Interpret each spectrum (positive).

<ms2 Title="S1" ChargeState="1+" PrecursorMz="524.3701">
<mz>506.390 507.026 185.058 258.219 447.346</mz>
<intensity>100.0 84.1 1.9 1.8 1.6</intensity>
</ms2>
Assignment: Ion formula probably C26H55NO7P+. A better scan would help confirm this. Some main peaks are unassigned, so the spectrum may be mixed. Retention 763 s.

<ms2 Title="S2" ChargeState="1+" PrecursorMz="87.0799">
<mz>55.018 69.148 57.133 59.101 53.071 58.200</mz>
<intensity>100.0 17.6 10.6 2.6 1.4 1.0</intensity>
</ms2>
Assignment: Ion formula probably C5H11O+. A better scan would help confirm this. Some main peaks are unassigned, so the spectrum may be mixed. Retention 797 s.

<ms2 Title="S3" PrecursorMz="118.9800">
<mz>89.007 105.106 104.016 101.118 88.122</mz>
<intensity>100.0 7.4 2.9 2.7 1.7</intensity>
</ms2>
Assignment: Reads as inorganic or metal-containing ion. A better scan would help confirm this. Estimated probability 0.78. Retention 785 s.

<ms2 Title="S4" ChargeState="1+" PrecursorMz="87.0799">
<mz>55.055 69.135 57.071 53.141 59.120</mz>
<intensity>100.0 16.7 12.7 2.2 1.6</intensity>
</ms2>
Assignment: Mass differences fit CH4O to 55.055. Ion C5H11O+, likely [M+H]+ of C5H10O; structure open. Class: Organooxygen compounds. A better scan would help confirm this. Estimated probability 0.92. Retention 804 s.
Possible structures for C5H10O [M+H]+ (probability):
- Pentanal, CCCCC=O, p=0.06
- 2-Pentanone, CCCC(C)=O, p=0.05
- Isovaleraldehyde, CC(C)CC=O, p=0.04
- something else, p=0.85

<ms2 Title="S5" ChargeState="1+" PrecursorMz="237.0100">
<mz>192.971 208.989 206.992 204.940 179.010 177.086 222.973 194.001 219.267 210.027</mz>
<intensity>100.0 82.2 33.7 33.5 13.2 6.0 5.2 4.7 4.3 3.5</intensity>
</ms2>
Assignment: Reads as inorganic or metal-containing ion. A better scan would help confirm this. Estimated probability 0.74. Retention 770 s.

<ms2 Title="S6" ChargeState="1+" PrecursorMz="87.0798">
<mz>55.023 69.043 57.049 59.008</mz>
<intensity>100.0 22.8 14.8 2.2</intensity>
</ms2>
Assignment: Ion formula probably C5H11O+. A better scan would help confirm this. Some main peaks are unassigned, so the spectrum may be mixed. Retention 805 s.

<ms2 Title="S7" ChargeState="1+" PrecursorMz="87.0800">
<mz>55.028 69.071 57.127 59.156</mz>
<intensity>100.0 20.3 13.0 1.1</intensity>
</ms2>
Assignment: Mass differences fit H2O to 69.071. Ion formula C5H11O+; adduct and structure open. A better scan would help confirm this. Some main peaks are unassigned, so the spectrum may be mixed. Retention 703 s.

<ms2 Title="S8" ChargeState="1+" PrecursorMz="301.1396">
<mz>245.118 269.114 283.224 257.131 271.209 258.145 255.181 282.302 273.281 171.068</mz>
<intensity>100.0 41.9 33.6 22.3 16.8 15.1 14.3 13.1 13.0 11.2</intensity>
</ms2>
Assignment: Mass differences fit CH4O to 269.114. Ion formula probably C16H22NaO4+. Another ion of the same compound would help confirm this. Some main peaks are unassigned, so the spectrum may be mixed. Retention 720 s.

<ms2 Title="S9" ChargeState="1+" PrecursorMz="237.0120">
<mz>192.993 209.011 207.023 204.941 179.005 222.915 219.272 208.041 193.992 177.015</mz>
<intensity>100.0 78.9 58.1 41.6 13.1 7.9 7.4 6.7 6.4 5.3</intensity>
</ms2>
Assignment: Reads as inorganic or metal-containing ion. A better scan would help confirm this. Estimated probability 0.78. Retention 724 s.

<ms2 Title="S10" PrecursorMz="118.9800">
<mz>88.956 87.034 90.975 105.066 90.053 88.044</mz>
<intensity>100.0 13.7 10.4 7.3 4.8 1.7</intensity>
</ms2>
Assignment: Reads as inorganic or metal-containing ion. A better scan would help confirm this. Estimated probability 0.78. Retention 760 s.

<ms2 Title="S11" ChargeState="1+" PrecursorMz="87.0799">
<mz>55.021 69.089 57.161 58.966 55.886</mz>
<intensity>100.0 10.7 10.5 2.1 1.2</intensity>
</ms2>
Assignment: Ion formula probably C5H11O+. Some main peaks are unassigned, so the spectrum may be mixed. Retention 794 s.

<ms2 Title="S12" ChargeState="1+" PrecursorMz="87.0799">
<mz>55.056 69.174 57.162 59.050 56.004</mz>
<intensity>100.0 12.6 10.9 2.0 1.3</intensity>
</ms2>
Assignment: Ion formula probably C5H11O+. Some main peaks are unassigned, so the spectrum may be mixed. Retention 787 s.

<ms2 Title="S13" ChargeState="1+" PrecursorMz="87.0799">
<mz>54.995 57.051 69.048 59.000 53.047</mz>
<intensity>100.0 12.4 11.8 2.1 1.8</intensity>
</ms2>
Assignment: Ion formula probably C5H11O+. A better scan would help confirm this. Some main peaks are unassigned, so the spectrum may be mixed. Retention 725 s.

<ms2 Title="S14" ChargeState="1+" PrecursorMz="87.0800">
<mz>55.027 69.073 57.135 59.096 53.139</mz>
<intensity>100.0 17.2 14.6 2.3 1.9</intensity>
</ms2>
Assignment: Ion formula C5H11O+; adduct and structure open. A better scan would help confirm this. Some main peaks are unassigned, so the spectrum may be mixed. Retention 713 s.

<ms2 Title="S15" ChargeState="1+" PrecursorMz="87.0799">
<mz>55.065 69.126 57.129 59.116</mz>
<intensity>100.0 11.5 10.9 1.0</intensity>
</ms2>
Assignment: Ion formula probably C5H11O+. A better scan would help confirm this. Some main peaks are unassigned, so the spectrum may be mixed. Retention 726 s.

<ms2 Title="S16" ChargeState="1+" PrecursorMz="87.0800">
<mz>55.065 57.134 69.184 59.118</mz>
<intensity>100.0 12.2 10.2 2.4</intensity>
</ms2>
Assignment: Ion formula probably C5H11O+. A better scan would help confirm this. Some main peaks are unassigned, so the spectrum may be mixed. Retention 717 s.

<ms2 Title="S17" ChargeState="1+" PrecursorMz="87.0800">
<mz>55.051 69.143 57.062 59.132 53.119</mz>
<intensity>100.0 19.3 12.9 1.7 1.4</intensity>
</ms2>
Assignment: Ion formula probably C5H11O+. A better scan would help confirm this. Some main peaks are unassigned, so the spectrum may be mixed. Retention 706 s.

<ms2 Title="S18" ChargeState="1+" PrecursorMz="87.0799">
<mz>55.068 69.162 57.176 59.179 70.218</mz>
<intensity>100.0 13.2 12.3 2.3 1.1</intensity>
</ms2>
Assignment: Ion formula C5H11O+; adduct and structure open. A better scan would help confirm this. Some main peaks are unassigned, so the spectrum may be mixed. Retention 791 s.

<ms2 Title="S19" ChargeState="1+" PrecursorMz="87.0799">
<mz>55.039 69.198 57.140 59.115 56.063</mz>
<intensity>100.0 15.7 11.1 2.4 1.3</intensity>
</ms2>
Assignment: Ion formula probably C5H11O+. A better scan would help confirm this. Some main peaks are unassigned, so the spectrum may be mixed. Retention 798 s.

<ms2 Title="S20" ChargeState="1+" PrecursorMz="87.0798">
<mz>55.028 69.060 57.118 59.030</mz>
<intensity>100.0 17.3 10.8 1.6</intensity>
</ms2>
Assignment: Ion formula probably C5H11O+. A better scan would help confirm this. Some main peaks are unassigned, so the spectrum may be mixed. Retention 803 s.

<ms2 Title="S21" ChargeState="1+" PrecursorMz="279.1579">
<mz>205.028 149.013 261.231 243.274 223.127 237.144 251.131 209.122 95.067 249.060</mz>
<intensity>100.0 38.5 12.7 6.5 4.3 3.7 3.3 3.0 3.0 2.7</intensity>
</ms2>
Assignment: Ion formula probably C16H23O4+. A better scan would help confirm this. Some main peaks are unassigned, so the spectrum may be mixed. Retention 715 s.

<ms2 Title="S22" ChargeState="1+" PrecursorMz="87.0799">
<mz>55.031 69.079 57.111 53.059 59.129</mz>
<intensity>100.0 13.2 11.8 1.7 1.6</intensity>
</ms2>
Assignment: Ion formula probably C5H11O+. Some main peaks are unassigned, so the spectrum may be mixed. Retention 714 s.

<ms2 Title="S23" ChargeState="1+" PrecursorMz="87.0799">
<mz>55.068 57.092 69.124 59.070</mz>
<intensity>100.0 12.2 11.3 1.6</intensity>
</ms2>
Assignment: Ion formula probably C5H11O+. Some main peaks are unassigned, so the spectrum may be mixed. Retention 718 s.

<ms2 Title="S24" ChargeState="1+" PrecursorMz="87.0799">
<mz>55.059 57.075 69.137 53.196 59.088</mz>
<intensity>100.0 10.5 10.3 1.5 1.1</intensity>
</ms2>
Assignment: Ion formula probably C5H11O+. Some main peaks are unassigned, so the spectrum may be mixed. Retention 727 s.

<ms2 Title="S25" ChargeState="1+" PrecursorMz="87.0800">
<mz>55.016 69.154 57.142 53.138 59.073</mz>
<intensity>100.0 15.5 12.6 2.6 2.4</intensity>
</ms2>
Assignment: Ion formula C5H11O+; adduct and structure open. A better scan would help confirm this. Some main peaks are unassigned, so the spectrum may be mixed. Retention 716 s.

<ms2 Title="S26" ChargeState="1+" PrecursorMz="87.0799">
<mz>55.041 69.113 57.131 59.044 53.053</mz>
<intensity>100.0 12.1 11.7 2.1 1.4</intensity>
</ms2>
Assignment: Ion formula C5H11O+; adduct and structure open. A better scan would help confirm this. Some main peaks are unassigned, so the spectrum may be mixed. Retention 720 s.

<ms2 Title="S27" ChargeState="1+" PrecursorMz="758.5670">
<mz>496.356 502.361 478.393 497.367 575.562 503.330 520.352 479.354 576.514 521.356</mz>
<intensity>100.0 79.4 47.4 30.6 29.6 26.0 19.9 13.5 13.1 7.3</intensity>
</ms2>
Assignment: Tentatively the lipid PC 34:2 (C42H80NO8P, [M+H]+). A better scan would help confirm this. Estimated probability 0.56. Retention 804 s.

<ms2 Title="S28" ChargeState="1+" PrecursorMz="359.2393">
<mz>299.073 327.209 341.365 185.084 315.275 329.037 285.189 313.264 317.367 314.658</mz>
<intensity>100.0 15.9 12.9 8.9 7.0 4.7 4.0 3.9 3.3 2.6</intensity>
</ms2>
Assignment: Reads as siloxane background ion. A better scan would help confirm this. Estimated probability 0.93. Retention 713 s.

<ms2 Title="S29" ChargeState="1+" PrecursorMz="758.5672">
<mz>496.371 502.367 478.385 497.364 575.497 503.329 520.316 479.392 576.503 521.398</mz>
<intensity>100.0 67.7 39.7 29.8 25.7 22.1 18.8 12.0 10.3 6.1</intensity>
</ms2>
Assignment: Assigned ions: 521.398 C28H58O6P+, 502.367 C27H53NO5P+. Ion formula probably C42H81NO8P+. Estimated probability 0.64. Retention 780 s.

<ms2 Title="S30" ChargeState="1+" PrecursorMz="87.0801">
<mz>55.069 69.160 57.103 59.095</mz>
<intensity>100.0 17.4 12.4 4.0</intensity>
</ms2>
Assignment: Ion formula probably C5H11O+. A better scan would help confirm this. Some main peaks are unassigned, so the spectrum may be mixed. Retention 707 s.

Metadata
Sample origin: Homo sapiens
Acquired on: LTQ Orbitrap Velos (Thermo Scientific)
Study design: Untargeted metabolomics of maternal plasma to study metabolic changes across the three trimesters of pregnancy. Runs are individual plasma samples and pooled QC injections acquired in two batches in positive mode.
Material: maternal plasma
Title: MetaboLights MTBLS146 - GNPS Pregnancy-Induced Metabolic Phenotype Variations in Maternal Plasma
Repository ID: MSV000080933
